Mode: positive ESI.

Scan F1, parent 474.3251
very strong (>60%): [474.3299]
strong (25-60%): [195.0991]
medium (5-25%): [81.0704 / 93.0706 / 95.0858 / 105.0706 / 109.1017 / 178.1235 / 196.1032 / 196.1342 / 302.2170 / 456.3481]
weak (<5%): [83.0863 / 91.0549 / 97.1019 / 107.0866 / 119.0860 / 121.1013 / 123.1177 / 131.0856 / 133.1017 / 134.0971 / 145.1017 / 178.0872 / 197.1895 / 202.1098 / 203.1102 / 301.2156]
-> Fragments with one fitting formula: 145.1017 C11H13+, 134.0971 C9H12N+, 133.1017 C10H13+, 131.0856 C10H11+, 121.1013 C9H13+, 119.0860 C9H11+, 109.1017 C8H13+, 95.0858 C7H11+, 81.0704 C6H9+. Formula: undetermined. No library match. Eluted at 13.9 min.

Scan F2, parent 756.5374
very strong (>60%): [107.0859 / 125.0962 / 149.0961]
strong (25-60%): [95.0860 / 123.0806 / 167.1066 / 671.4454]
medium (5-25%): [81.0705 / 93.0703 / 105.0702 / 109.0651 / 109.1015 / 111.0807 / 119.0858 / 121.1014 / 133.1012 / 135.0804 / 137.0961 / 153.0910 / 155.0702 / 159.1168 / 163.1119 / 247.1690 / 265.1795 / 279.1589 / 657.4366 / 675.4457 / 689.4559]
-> Fragments with one fitting formula: 163.1119 C11H15O+, 159.1168 C12H15+, 155.0702 C8H11O3+, 149.0961 C10H13O+, 137.0961 C9H13O+, 135.0804 C9H11O+, 133.1012 C10H13+, 125.0962 C8H13O+, 123.0806 C8H11O+, 121.1014 C9H13+, 119.0858 C9H11+, 111.0807 C7H11O+, 109.1015 C8H13+, 109.0651 C7H9O+, 107.0859 C8H11+, 105.0702 C8H9+, 95.0860 C7H11+, 93.0703 C7H9+, 81.0705 C6H9+. Tentative formulas, best first: C38H79NO11P+ (91% of fragment height). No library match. Eluted at 13.9 min.

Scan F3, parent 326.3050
very strong (>60%): [326.3051 [C20H40NO2+ precursor]]
strong (25-60%): [309.2787 [C20H37O2+]]
medium (5-25%): [79.0549 [C6H7+] / 81.0705 [C6H9+] / 83.0861 [C6H11+] / 93.0704 [C7H9+] / 95.0860 [C7H11+] / 97.1016 [C7H13+] / 107.0859 [C8H11+] / 109.1016 [C8H13+] / 121.1014 [C9H13+] / 135.1169 [C10H15+] / 308.2946 [C20H38NO+]]
weak (<5%): [70.0294 / 71.0861 [C5H11+] / 85.0655 / 85.1017 [C6H13+] / 97.0652 [C6H9O+] / 98.0604 / 99.0443 / 111.0807 [C7H11O+] / 111.1172 [C8H15+] / 123.1173 [C9H15+] / 125.0962 [C8H13O+] / 149.1321 [C11H17+] / 247.2423 [C18H31+] / 265.2534 [C18H33O+] / 309.2420]
-> Tentatively the lipid NAE 18:1 (C20H39NO2, [M+H]+). Estimated probability 0.53. Eluted at 14.0 min.

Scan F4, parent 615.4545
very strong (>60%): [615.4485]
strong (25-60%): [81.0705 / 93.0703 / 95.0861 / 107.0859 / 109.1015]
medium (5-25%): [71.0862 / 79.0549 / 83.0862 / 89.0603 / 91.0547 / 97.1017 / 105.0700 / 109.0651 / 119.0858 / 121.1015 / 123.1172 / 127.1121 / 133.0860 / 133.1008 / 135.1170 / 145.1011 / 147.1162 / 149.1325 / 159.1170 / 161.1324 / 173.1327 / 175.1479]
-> Fragments with one fitting formula: 173.1327 C13H17+, 161.1324 C12H17+, 159.1170 C12H15+, 149.1325 C11H17+, 145.1011 C11H13+, 135.1170 C10H15+, 133.0860 C6H13O3+, 127.1121 C8H15O+, 123.1172 C9H15+, 121.1015 C9H13+, 119.0858 C9H11+, 109.1015 C8H13+, 109.0651 C7H9O+, 107.0859 C8H11+, 105.0700 C8H9+, 97.1017 C7H13+, 95.0861 C7H11+, 93.0703 C7H9+, 91.0547 C7H7+. Often a marker: 133.0860 (polyethylene glycol unit), 91.0547 (benzyl or tropylium); isomers are possible. Formula: undetermined. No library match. Eluted at 14.0 min.

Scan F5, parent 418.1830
very strong (>60%): [270.1100 [C14H17NNaO3+]]
medium (5-25%): [192.0267 [C7H7NNaO4+] / 418.1820 [C20H29NNaO7+ precursor]]
weak (<5%): [139.0366 [C5H8NaO3+] / 368.1469]
-> C20H29NNaO7+; most likely C20H29NO7 as [M+Na]+. No structure assigned. Estimated probability 0.90. Eluted at 14.0 min.

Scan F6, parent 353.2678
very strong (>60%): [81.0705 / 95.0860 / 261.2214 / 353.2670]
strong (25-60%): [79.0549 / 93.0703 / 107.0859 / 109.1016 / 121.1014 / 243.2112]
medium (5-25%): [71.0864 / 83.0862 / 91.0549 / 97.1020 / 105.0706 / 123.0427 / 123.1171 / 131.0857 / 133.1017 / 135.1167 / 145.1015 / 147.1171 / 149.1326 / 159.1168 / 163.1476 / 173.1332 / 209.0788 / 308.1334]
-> Fragments with one fitting formula: 149.1326 C11H17+, 147.1171 C11H15+, 145.1015 C11H13+, 135.1167 C10H15+, 133.1017 C10H13+, 131.0857 C10H11+, 123.1171 C9H15+, 121.1014 C9H13+, 109.1016 C8H13+, 107.0859 C8H11+, 95.0860 C7H11+, 93.0703 C7H9+, 91.0549 C7H7+, 81.0705 C6H9+. Often a marker: 91.0549 (benzyl or tropylium); isomers are possible. Formula: undetermined. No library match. Eluted at 14.0 min.

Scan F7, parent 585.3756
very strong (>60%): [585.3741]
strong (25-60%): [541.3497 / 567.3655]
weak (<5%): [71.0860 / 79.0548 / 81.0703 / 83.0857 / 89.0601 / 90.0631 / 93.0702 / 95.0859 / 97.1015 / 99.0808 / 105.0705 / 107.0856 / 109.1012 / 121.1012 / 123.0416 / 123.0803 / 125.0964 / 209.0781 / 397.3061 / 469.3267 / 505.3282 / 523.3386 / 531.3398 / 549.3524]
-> Losses from the precursor: H2O to 567.3655. Fragments with one fitting formula: 109.1012 C8H13+, 95.0859 C7H11+, 81.0703 C6H9+. Tentative formulas, best first: C30H53N2O9+ (88% of fragment height). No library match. Eluted at 14.1 min.

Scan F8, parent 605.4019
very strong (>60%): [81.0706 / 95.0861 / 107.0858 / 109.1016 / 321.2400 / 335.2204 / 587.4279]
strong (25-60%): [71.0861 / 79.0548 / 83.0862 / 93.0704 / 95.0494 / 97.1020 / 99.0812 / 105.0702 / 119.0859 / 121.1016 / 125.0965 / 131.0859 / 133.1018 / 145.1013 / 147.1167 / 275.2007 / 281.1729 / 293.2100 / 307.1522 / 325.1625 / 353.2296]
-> Fragments with one fitting formula: 147.1167 C11H15+, 145.1013 C11H13+, 133.1018 C10H13+, 131.0859 C10H11+, 125.0965 C8H13O+, 121.1016 C9H13+, 119.0859 C9H11+, 109.1016 C8H13+, 107.0858 C8H11+, 105.0702 C8H9+, 95.0861 C7H11+, 95.0494 C6H7O+, 93.0704 C7H9+, 79.0548 C6H7+. Formula: undetermined. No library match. Eluted at 14.1 min.

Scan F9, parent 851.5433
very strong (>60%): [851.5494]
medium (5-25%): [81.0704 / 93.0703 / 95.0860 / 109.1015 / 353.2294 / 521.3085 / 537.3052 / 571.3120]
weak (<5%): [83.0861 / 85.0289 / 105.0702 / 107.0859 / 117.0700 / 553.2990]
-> Fragments with one fitting formula: 117.0700 C9H9+, 109.1015 C8H13+, 107.0859 C8H11+, 105.0702 C8H9+, 95.0860 C7H11+, 93.0703 C7H9+, 85.0289 C4H5O2+, 83.0861 C6H11+, 81.0704 C6H9+. Formula: undetermined. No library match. Eluted at 14.1 min.

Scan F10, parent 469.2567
very strong (>60%): [451.2454 [C26H36NaO5+] / 469.2551 [C26H38NaO6+ precursor]]
strong (25-60%): [425.2297 [C24H34NaO5+]]
medium (5-25%): [81.0705 [C6H9+] / 83.0862 [C6H11+] / 93.0703 [C7H9+] / 95.0859 [C7H11+] / 97.1017 [C7H13+] / 109.1016 [C8H13+] / 123.0420 [C5H8NaO2+]]
weak (<5%): [71.0863 / 79.0548 / 85.1014 / 91.0550 / 97.0654 [C6H9O+] / 105.0704 / 107.0860 [C8H11+] / 119.0854 / 121.1014 / 123.1167 / 125.0967 / 133.1010 / 135.1164 / 165.1276 / 189.1121 [C9H17O4+] / 191.0685 [C9H12NaO3+] / 193.0840 [C9H14NaO3+] / 313.2744]
-> Ion formula probably C26H38NaO6+. This ion alone may not settle the call. Estimated probability 0.57. Eluted at 14.1 min.

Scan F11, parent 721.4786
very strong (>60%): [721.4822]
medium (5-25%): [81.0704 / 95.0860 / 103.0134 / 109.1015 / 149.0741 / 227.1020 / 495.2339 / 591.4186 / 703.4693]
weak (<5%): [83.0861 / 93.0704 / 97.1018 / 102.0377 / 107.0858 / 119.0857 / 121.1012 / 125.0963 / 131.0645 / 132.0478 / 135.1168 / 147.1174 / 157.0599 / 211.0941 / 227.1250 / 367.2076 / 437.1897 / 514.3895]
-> Losses from the precursor: H2O to 703.4693. Fragments with one fitting formula: 147.1174 C11H15+, 135.1168 C10H15+, 125.0963 C8H13O+, 121.1012 C9H13+, 119.0857 C9H11+, 109.1015 C8H13+, 107.0858 C8H11+, 97.1018 C7H13+, 95.0860 C7H11+, 93.0704 C7H9+, 83.0861 C6H11+, 81.0704 C6H9+. Formula: undetermined. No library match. Eluted at 14.1 min.

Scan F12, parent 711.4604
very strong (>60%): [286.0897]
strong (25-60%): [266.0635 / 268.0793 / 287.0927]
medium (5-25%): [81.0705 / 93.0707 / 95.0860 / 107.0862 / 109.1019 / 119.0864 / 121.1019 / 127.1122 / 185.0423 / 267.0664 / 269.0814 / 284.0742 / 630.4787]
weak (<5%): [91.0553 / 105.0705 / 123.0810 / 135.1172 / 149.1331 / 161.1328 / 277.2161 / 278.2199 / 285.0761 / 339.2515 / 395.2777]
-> Fragments with one fitting formula: 127.1122 C8H15O+, 107.0862 C8H11+, 95.0860 C7H11+. Formula: undetermined. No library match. Eluted at 14.2 min.

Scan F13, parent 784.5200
very strong (>60%): [107.0858 [C8H11+] / 125.0961 [C8H13O+] / 149.0960 [C10H13O+]]
medium (5-25%): [81.0704 [C6H9+] / 93.0703 [C7H9+] / 95.0859 [C7H11+] / 105.0702 [C8H9+] / 109.0650 [C7H9O+] / 109.1014 [C8H13+] / 111.0806 [C7H11O+] / 119.0857 [C9H11+] / 121.1013 [C9H13+] / 123.0805 [C8H11O+] / 133.1012 [C10H13+] / 135.0804 [C9H11O+] / 135.1167 [C10H15+] / 137.0960 [C9H13O+] / 151.1116 [C10H15O+] / 159.1167 [C12H15+] / 163.1116 [C11H15O+] / 167.1065 [C10H15O2+] / 177.1272 [C12H17O+] / 247.1689 [C16H23O2+] / 449.2894 [C26H41O6+] / 639.4247 [C39H59O7+] / 657.4355 [C39H61O8+] / 699.4459 [C41H63O9+] / 717.4566 [C41H65O10+]]
-> [M+NH4]+ of C42H70O12; a weak lead is COC1CC(CC2CCC(C)C(C(C)C(=O)O)O2)OC2(OC(C)(C3CCC(C)(C4OC(C5OC(O)(COC(C)=O)C(C)CC5C)CC4C)O3)CC2C)C1C or something close to it. Estimated probability 0.52. Eluted at 14.3 min.
Candidates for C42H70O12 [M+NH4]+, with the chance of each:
- COC1CC(CC2CCC(C)C(C(C)C(=O)O)O2)OC2(OC(C)(C3CCC(C)(C4OC(C5OC(O)(COC(C)=O)C(C)CC5C)CC4C)O3)CC2C)C1C 0.39
- none of these 0.61

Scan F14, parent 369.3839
very strong (>60%): [369.3838 [C23H49N2O+ precursor]]
medium (5-25%): [71.0862 [C5H11+] / 85.1017 [C6H13+] / 130.1591 [C8H20N+] / 158.1903 [C10H24N+] / 186.2216 [C12H28N+] / 309.2980]
weak (<5%): [79.0548 / 81.0705 [C6H9+] / 83.0860 [C6H11+] / 87.0445 / 93.0703 / 95.0860 [C7H11+] / 97.1014 [C7H13+] / 104.0709 / 109.1014 [C8H13+] / 133.1010 / 147.1171 / 214.2531 [C14H32N+] / 245.2265 / 266.1904 / 308.2959 / 312.1958 / 327.3080]
-> [M+H]+ of C23H48N2O; a weak lead is 1-decyl-3-dodecylurea, CCCCCCCCCCCCNC(=O)NCCCCCCCCCC or something close to it. Estimated probability 0.69. Eluted at 14.3 min.
Candidates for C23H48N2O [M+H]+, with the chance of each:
- 1-decyl-3-dodecylurea, CCCCCCCCCCCCNC(=O)NCCCCCCCCCC 0.69
- none of these 0.31

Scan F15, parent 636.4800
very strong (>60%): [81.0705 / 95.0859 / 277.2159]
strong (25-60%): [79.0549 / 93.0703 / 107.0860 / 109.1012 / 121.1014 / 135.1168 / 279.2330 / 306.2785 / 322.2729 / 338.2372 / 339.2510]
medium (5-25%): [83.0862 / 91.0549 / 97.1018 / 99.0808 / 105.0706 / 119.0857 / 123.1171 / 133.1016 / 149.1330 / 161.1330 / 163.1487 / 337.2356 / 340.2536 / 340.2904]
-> Fragments with one fitting formula: 163.1487 C12H19+, 161.1330 C12H17+, 149.1330 C11H17+, 135.1168 C10H15+, 133.1016 C10H13+, 123.1171 C9H15+, 121.1014 C9H13+, 119.0857 C9H11+, 109.1012 C8H13+, 107.0860 C8H11+, 99.0808 C6H11O+, 97.1018 C7H13+, 95.0859 C7H11+, 93.0703 C7H9+. Formula: undetermined. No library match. Eluted at 14.3 min.

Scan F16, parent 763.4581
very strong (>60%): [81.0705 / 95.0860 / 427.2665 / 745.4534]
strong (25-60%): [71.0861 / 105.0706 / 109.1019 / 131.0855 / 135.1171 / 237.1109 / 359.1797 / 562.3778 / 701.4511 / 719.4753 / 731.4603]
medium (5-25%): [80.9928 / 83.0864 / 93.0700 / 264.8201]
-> Fragments with one fitting formula: 135.1171 C10H15+, 131.0855 C10H11+, 95.0860 C7H11+, 93.0700 C7H9+, 81.0705 C6H9+, 71.0861 C5H11+. Formula: undetermined. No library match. Eluted at 14.3 min.

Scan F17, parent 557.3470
very strong (>60%): [81.0705 [C6H9+] / 95.0860 [C7H11+] / 149.0234 [C8H5O3+]]
strong (25-60%): [93.0704 [C7H9+] / 107.0859 [C8H11+] / 109.1015 [C8H13+] / 121.1014 [C9H13+] / 159.0440 [C10H7O2+]]
medium (5-25%): [79.0549 [C6H7+] / 83.0861 [C6H11+] / 91.0549 [C7H7+] / 105.0703 [C8H9+] / 109.0651 [C7H9O+] / 119.0859 [C9H11+] / 123.0806 [C8H11O+] / 123.1170 [C9H15+] / 131.0856 [C10H11+] / 133.1015 [C10H13+] / 135.1169 [C10H15+] / 145.1012 [C11H13+] / 147.1170 [C11H15+] / 149.1324 [C11H17+] / 151.1124 [C10H15O+] / 159.1164 [C12H15+] / 239.0701 [C15H11O3+] / 461.3058 [C31H41O3+] / 479.3170 [C31H43O4+] / 503.3133]
-> Ion formula probably C33H49O7+. This ion alone may not settle the call. Estimated probability 0.70. Eluted at 14.4 min.

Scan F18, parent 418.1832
very strong (>60%): [270.1100 [C14H17NNaO3+]]
medium (5-25%): [71.0863 [C5H11+] / 81.0706 [C6H9+] / 95.0862 [C7H11+] / 109.1016 [C8H13+] / 156.1384 [C9H18NO+] / 159.0655 [C7H11O4+] / 192.0268 [C7H7NNaO4+] / 263.2362 / 302.2187 / 341.2685 / 418.1855 [C20H29NNaO7+ precursor]]
weak (<5%): [73.9317 / 79.0550 / 83.0864 / 91.9192 / 97.0656 [C6H9O+] / 99.0805 / 107.0856 [C8H11+] / 123.1169 [C9H15+] / 125.0962 / 139.0366 [C5H8NaO3+] / 143.8883 / 261.1709 / 262.0283 / 377.1480 / 386.1635]
-> C20H29NNaO7+; most likely C20H29NO7 as [M+Na]+. No structure assigned. Estimated probability 0.82. Eluted at 14.4 min.

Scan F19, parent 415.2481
very strong (>60%): [119.0858 [C9H11+]]
strong (25-60%): [81.0705 [C6H9+]]
medium (5-25%): [79.0551 [C6H7+] / 83.0862 [C6H11+] / 91.0550 [C7H7+] / 93.0705 [C7H9+] / 95.0495 [C6H7O+] / 95.0860 [C7H11+] / 97.1018 [C7H13+] / 105.0704 [C8H9+] / 107.0860 [C8H11+] / 109.0653 [C7H9O+] / 109.1015 [C8H13+] / 121.0656 [C8H9O+] / 121.1011 [C9H13+] / 123.1174 [C9H15+] / 131.0856 [C10H11+] / 133.1014 [C10H13+] / 135.1176 [C10H15+] / 145.1019 [C11H13+] / 147.1176 [C11H15+] / 149.0965 [C10H13O+] / 157.1019 [C12H13+] / 161.0960 [C11H13O+] / 161.1329 [C12H17+] / 171.1179 [C13H15+] / 173.1332 [C13H17+] / 175.1128 [C12H15O+]]
-> Ion formula probably C25H35O5+. A better scan would help confirm this. Estimated probability 0.82. Eluted at 14.4 min.

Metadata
Sample origin: Streptomyces scabies
Mass spectrometer: Q Exactive
Medium: OBA
Extract: methanol
Genotype: wild type
Project: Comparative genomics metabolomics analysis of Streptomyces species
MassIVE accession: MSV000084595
